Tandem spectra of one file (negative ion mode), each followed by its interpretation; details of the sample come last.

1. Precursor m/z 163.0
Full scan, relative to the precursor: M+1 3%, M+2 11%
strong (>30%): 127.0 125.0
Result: Best ion formula, uncertain: C6H3Cl2O-. The selected precursor is its M+2 isotope peak. Observed at 2768 s. Energy setting: 35.

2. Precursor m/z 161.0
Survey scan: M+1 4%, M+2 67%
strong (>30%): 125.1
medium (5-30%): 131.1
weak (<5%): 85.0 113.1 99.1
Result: Best ion formula, uncertain: C6H3Cl2O-. This scan alone may not settle the call. Observed at 2767 s. Energy setting: 35.

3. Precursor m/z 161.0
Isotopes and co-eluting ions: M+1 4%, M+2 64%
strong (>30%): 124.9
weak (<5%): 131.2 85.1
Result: Best ion formula, uncertain: C6H3Cl2O-. May be an in-source fragment. Observed at 2773 s. Energy setting: 35.

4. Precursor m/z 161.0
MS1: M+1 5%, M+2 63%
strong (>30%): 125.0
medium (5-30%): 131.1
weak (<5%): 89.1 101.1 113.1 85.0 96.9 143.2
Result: Best ion formula, uncertain: C6H3Cl2O-. This scan alone may not settle the call. Observed at 2762 s. Energy setting: 35.

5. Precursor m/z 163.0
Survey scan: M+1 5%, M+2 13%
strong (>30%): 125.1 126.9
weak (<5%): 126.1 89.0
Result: Best ion formula, uncertain: C6H3Cl2O-. The selected precursor is its M+2 isotope peak. Observed at 2770 s. Energy setting: 35.

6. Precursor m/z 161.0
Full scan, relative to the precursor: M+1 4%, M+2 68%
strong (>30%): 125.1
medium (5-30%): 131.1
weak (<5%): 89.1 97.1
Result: Best ion formula, uncertain: C6H3Cl2O-. This scan alone may not settle the call. Observed at 2774 s. Energy setting: 35.

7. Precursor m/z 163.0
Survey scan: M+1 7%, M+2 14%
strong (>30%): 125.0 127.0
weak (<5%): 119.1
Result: Reads as inorganic or metal-containing ion. Observed at 2773 s. Energy setting: 35.

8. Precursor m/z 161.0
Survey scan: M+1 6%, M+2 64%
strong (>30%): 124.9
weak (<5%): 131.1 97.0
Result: Ion formula C6H3Cl2O-; adduct and structure open. May be an in-source fragment. Observed at 2766 s. Energy setting: 35.

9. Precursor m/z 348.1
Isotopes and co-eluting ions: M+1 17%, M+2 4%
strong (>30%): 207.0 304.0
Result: Best ion formula, uncertain: C16H18N3O4S-. This scan alone may not settle the call. Observed at 2762 s. Energy setting: 35.

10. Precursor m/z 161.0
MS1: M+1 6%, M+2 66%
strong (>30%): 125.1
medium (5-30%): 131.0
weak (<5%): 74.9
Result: Best ion formula, uncertain: C6H3Cl2O-. This scan alone may not settle the call. Observed at 2769 s. Energy setting: 35.

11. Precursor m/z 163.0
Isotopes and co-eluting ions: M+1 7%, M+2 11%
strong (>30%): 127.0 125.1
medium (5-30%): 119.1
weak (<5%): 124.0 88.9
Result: Best ion formula, uncertain: C6H3Cl2O-. The selected precursor is its M+2 isotope peak. Observed at 2761 s. Energy setting: 35.

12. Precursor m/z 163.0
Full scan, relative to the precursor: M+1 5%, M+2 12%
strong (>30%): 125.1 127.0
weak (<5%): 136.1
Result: Best ion formula, uncertain: C6H3Cl2O-. The selected precursor is its M+2 isotope peak. Observed at 2766 s. Energy setting: 35.

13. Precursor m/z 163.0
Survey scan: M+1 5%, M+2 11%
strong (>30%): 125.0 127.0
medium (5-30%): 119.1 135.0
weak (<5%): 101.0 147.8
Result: Best ion formula, uncertain: C6H3Cl2O-. The selected precursor is its M+2 isotope peak. Observed at 2764 s. Energy setting: 35.

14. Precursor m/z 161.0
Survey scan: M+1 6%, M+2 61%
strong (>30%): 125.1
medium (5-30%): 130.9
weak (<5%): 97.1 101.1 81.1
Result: Best ion formula, uncertain: C6H3Cl2O-. This scan alone may not settle the call. Observed at 2771 s. Energy setting: 35.

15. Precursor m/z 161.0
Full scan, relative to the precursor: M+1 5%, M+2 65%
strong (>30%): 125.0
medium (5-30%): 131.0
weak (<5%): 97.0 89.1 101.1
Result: Best ion formula, uncertain: C6H3Cl2O-. This scan alone may not settle the call. Observed at 2764 s. Energy setting: 35.

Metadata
Listed for the study as a whole: Jatropha curcas, blank sample
Instrument: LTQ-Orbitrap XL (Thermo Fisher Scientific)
Sample metadata: dev stage: stage 4; isolate: KDRI2022_SE15_JC0004; tissue: fruit
Study: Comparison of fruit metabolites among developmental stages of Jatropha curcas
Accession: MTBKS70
